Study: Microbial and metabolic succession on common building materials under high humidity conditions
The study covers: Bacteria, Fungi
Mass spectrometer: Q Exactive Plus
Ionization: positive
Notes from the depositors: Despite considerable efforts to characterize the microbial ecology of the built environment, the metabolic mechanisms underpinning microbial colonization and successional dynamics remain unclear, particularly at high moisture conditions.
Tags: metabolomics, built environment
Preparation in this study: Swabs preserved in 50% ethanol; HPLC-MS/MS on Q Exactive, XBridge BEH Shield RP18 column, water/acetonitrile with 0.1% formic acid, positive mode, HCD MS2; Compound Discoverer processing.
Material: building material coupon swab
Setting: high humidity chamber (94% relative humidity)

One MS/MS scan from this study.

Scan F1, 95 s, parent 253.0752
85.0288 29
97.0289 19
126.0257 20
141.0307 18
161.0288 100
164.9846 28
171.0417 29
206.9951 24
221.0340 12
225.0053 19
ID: Low-mass fragments fit 97.0289 C5H5O2+, 85.0288 C4H5O2+. Formula candidates: C10H13N4O2S+ (45% of fragment height). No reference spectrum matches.
